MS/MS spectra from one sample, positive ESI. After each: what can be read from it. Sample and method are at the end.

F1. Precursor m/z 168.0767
95.0610/100.0 C5H7N2+ loss of C2H3NO2
168.0768/79.2 C7H10N3O2+ precursor
124.0873/12.4 C6H10N3+ loss of CO2
84.9604/11.5
105.9635/2.8
85.9637/2.7
107.0607/2.6
ID: Likely Spinacine, O=C(O)C1Cc2[nH]cnc2CN1 (C7H9N3O2, [M+H]+). (p = 0.85). Eluted at 0.3 min.
Ranked candidates for C7H9N3O2 [M+H]+: Spinacine, O=C(O)C1Cc2[nH]cnc2CN1 0.85; other 0.15

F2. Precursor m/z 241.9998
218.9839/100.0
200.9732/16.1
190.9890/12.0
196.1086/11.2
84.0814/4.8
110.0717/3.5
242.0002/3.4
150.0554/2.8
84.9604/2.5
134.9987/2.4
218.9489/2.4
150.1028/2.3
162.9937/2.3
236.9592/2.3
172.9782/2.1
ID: Reads as inorganic or metal-containing ion. (p = 0.80). Eluted at 0.3 min.

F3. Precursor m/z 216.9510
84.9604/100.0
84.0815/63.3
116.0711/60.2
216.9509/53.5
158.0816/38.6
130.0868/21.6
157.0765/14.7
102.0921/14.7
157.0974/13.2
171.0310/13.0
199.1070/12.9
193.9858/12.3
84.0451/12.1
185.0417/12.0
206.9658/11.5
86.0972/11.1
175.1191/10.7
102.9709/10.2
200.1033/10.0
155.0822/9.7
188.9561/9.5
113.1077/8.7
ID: Reads as inorganic or metal-containing ion. This scan alone may not settle the call. (p = 0.78). Eluted at 0.3 min.

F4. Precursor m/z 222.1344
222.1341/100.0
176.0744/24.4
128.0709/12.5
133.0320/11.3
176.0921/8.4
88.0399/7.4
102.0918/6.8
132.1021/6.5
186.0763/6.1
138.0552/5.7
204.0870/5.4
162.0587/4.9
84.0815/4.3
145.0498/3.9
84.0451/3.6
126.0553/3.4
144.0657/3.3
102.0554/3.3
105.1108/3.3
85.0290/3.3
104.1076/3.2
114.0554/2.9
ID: Neutral losses: C2H6O to 176.0921. By mass alone: 132.1021 C6H14NO2+, 104.1076 C5H14NO+, 102.0918 C5H12NO+, 102.0554 C4H8NO2+, 88.0399 C3H6NO2+, 84.0815 C5H10N+. No formula scored well. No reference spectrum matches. Eluted at 0.3 min.

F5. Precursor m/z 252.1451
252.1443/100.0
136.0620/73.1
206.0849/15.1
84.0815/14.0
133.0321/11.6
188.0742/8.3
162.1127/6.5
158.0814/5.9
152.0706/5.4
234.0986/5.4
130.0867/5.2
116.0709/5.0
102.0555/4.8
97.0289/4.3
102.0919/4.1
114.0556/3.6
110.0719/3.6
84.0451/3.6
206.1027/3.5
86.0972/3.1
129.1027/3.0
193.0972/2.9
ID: By mass alone: 162.1127 C7H16NO3+, 136.0620 C5H6N5+, 130.0867 C6H12NO2+, 116.0709 C5H10NO2+, 102.0919 C5H12NO+, 102.0555 C4H8NO2+, 84.0815 C5H10N+. Candidate ion formulas, none certain: C11H18N5O2+, score 0.44. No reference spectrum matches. Eluted at 0.4 min.

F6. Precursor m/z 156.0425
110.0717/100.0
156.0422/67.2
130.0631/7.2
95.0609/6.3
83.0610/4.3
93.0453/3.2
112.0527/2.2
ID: No formula scored well. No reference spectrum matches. Eluted at 0.4 min.

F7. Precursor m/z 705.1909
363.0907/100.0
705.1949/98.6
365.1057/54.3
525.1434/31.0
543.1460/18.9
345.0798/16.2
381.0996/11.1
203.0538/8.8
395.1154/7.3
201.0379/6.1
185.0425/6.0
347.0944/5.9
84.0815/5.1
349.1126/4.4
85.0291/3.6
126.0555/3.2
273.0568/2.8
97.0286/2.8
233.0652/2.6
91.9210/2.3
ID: By mass alone: 84.0815 C5H10N+. Candidate ion formulas, none certain: C33H34N2NaO14+, score 0.39. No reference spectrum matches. Eluted at 0.4 min.

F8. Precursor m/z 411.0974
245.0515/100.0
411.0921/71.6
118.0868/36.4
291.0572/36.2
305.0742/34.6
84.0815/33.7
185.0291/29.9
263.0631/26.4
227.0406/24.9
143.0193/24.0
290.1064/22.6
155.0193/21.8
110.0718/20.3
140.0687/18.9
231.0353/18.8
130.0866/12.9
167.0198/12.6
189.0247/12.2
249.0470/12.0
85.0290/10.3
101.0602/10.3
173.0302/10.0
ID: Neutral losses: C6H12O6 to 231.0353. By mass alone: 130.0866 C6H12NO2+, 118.0868 C5H12NO2+, 110.0718 C5H8N3+, 101.0602 C5H9O2+, 85.0290 C4H5O2+, 84.0815 C5H10N+. No formula scored well. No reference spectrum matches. Eluted at 0.4 min.

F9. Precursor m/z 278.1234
278.1235/100.0 C11H20NO7+ precursor
173.0447/32.6 C7H9O5+
155.0340/20.6
219.0502/19.2 C8H11O7+ loss of C3H9N
113.0238/10.0 C5H5O3+
201.0396/8.4 C8H9O6+ loss of C3H11NO
129.0185/6.9 C5H5O4+
260.1136/5.4 C11H18NO6+ loss of H2O
242.1027/3.1 C11H16NO5+ loss of 2 H2O
157.0498/3.0 C7H9O4+
84.0814/2.9 C5H10N+
183.0289/2.3 C8H7O5+ loss of C3H13NO2
163.0611/2.3 C6H11O5+
104.1074/2.2 C5H14NO+
111.0445/1.6 C6H7O2+
218.1027/1.5 C9H16NO5+ loss of C2H4O2
146.0212/1.5
128.0344/1.5 C5H6NO3+
87.0446/1.4 C4H7O2+
130.0866/1.2
116.0711/1.2
118.0866/1.1
ID: [M]+ of C11H20NO7; best candidate, uncertain: C[N+](C)(C)CCOC(=O)CC(O)(CC(=O)O)C(=O)O. (p = 0.58). Eluted at 0.4 min.
Ranked candidates for C11H20NO7 [M]+: C[N+](C)(C)CCOC(=O)CC(O)(CC(=O)O)C(=O)O 0.58; C[N+](C)(C)CCOC(=O)C(O)(CC(=O)O)CC(=O)O 0.12; C[N+](C)(C)CCOC(=O)CC(C(=O)O)C(O)C(=O)O 0.06; other 0.24

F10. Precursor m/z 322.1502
322.1502/100.0 C13H24NO8+ precursor
227.0554/14.2 C10H11O6+ loss of C3H13NO2
245.0659/12.9 C10H13O7+ loss of C3H11NO
155.0341/10.9 C7H7O4+
183.0291/9.0
218.1390/8.5 C10H20NO4+
111.0445/6.5 C6H7O2+
142.0500/6.2 C6H8NO3+
112.0398/5.0 C5H6NO2+
84.0815/4.8 C5H10N+
113.0238/4.6 C5H5O3+
148.1333/4.4 C7H18NO2+
217.0706/3.3 C9H13O6+
262.1289/3.2 C11H20NO6+ loss of C2H4O2
201.0758/2.9 C9H13O5+
304.1443/2.7
118.0867/2.6 C5H12NO2+
232.1542/2.6 C11H22NO4+ loss of C2H2O4
97.0289/2.5 C5H5O2+
127.0395/2.4 C6H7O3+
85.0290/2.4 C4H5O2+
101.0603/2.3 C5H9O2+
ID: Tentative composition C13H24NO8+. This scan alone may not settle the call. (p = 0.70). Eluted at 0.4 min.

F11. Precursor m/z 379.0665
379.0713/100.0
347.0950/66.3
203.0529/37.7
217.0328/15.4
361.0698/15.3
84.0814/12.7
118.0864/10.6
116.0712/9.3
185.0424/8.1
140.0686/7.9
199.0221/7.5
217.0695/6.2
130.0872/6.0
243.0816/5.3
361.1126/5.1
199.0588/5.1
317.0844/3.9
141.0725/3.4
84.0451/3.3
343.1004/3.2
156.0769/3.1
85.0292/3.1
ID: By mass alone: 130.0872 C6H12NO2+, 118.0864 C5H12NO2+, 116.0712 C5H10NO2+, 84.0814 C5H10N+. No formula scored well. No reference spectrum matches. Eluted at 0.4 min.

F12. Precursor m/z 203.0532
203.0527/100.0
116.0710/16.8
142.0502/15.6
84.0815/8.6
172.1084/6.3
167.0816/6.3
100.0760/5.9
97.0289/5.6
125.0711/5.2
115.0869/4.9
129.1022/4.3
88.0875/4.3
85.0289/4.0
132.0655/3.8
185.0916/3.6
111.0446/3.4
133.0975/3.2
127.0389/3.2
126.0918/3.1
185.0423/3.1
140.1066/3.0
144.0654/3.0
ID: Neutral losses: H2O to 185.0423. No formula scored well. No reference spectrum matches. Eluted at 0.5 min.

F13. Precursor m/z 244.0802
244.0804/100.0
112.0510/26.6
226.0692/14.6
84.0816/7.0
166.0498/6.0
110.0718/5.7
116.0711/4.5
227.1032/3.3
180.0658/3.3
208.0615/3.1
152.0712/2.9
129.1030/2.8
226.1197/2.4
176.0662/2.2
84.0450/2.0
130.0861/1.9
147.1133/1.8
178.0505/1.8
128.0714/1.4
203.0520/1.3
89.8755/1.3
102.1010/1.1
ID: Ion C8H15NNaO6+, likely [M+Na]+ of C8H15NO6; structure open. Eluted at 0.5 min.

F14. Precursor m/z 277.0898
173.0447/100.0 C7H9O5+
146.0214/66.5
155.0340/65.2 C7H7O4+
219.0500/62.0
113.0237/31.1 C5H5O3+
129.0185/22.9 C5H5O4+
201.0394/15.8
260.1139/10.1
115.0372/8.7 C3H8NaO3+
104.1074/7.1
84.0814/6.1
157.0495/5.8 C7H9O4+
183.0296/5.0
242.1029/5.0
186.0456/4.7
111.0446/4.5 C6H7O2+
148.0041/4.3
133.0321/3.9
219.0290/3.8
218.1027/3.6
168.1134/3.2
173.0679/3.1
ID: Ion C9H18NaO8+, likely [M+Na]+ of C9H18O8; structure open. This scan alone may not settle the call. (p = 0.87). Eluted at 0.5 min.
Ranked candidates for C9H18O8 [M+Na]+: OCC(O)COC1OC(CO)C(O)C(O)C1O 0.35; 2-(alpha-galactosyl)glycerol, OCC(CO)OC1OC(CO)C(O)C(O)C1O 0.17; other 0.48

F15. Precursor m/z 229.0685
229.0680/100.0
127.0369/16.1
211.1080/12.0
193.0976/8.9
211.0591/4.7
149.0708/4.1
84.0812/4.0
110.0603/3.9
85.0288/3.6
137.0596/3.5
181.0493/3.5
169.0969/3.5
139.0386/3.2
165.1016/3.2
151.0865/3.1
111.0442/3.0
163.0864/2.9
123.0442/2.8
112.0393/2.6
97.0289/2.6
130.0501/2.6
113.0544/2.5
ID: Neutral losses: H2O to 211.0591. By mass alone: 112.0393 C5H6NO2+, 110.0603 C6H8NO+, 85.0288 C4H5O2+. No formula scored well. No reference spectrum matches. Eluted at 0.5 min.

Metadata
Species: Mus musculus
Mass spectrometer: Q Exactive
Run details: method: C18 reverse phase, positive ESI, Q Exactive; material: feces; extract: methanol-water (4:1); time: day 96; treatment: normal chow diet (control); health: healthy
Data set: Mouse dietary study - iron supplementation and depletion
